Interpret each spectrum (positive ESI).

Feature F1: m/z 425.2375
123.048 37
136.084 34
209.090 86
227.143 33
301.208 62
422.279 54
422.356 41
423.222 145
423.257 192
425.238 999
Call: No formula scored well. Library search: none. tR 4.4 min.

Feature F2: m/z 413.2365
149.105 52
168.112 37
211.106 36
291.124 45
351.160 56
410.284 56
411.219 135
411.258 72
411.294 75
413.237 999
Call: No formula scored well. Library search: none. tR 4.4 min.

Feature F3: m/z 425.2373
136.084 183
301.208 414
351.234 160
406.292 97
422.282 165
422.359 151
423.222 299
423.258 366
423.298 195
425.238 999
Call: Losses from the precursor: C2H2O3 to 351.234. No formula scored well. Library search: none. tR 4.4 min.

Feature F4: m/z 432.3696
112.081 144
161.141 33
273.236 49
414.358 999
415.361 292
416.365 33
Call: Losses from the precursor: H2O to 414.358. Ranked ion formulas (unconfirmed): C24H50NO5+, score 0.77. The first would be C24H49NO5 as [M+H]+. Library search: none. tR 4.5 min.

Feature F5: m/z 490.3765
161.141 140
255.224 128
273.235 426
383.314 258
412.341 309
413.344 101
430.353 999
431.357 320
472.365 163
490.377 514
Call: Losses from the precursor: H2O to 472.365, C2H4O2 to 430.353. Fragments with one fitting formula: 161.141 C6H17N4O+. Ranked ion formulas (unconfirmed): C27H48N5O3+, score 0.37. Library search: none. tR 4.6 min.

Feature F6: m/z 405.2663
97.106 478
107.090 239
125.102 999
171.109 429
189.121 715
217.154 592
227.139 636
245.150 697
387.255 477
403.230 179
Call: Losses from the precursor: H2O to 387.255. No formula scored well. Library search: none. tR 4.7 min.

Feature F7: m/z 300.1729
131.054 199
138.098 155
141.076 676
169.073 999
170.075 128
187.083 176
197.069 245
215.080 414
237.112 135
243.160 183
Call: Tentative composition C20H23NNa+. Another ion of the same compound would help confirm this. Much of the strong signal is not assigned to this ion. tR 4.7 min.

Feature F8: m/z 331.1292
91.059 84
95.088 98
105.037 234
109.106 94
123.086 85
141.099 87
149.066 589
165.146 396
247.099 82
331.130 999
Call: No formula scored well. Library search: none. tR 4.8 min.

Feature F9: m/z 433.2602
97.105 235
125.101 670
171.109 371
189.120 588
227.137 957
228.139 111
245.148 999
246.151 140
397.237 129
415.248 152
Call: Losses from the precursor: H2O to 415.248, 2 H2O to 397.237. No formula scored well. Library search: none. tR 4.8 min.

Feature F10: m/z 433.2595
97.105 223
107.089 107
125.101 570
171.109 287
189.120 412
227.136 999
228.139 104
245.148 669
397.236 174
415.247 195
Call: Losses from the precursor: H2O to 415.247, 2 H2O to 397.236. No formula scored well. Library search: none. tR 4.8 min.

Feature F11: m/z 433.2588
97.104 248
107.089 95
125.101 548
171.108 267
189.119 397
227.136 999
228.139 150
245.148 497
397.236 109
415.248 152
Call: Losses from the precursor: H2O to 415.248, 2 H2O to 397.236. No formula scored well. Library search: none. tR 4.8 min.

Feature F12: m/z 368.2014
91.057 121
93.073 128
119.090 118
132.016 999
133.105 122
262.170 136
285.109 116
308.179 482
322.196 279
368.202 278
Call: Losses from the precursor: CH2O2 to 322.196, C2H4O2 to 308.179. No formula scored well. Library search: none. tR 4.9 min.

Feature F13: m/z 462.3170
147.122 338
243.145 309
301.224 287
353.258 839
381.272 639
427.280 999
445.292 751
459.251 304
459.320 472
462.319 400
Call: Losses from the precursor: NH3 to 445.292, H2O + NH3 to 427.280. No formula scored well. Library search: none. tR 5.0 min.

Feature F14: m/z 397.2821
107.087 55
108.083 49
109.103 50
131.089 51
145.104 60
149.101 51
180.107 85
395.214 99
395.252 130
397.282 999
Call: Fragments with one fitting formula: 107.087 C8H11+. No formula scored well. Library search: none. tR 5.1 min.

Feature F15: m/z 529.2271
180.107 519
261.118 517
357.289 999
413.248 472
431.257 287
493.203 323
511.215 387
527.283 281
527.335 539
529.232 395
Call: Losses from the precursor: H2O to 511.215, 2 H2O to 493.203. No formula scored well. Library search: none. tR 5.1 min.

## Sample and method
Species: Homo sapiens
Instrument: impact
Run details: method: C18 reverse phase, positive ESI, Bruker Maxis Impact; extract: methanol-water (1:1); material: feces; clinical group: healthy
Title: SEED Grants - - Fecal
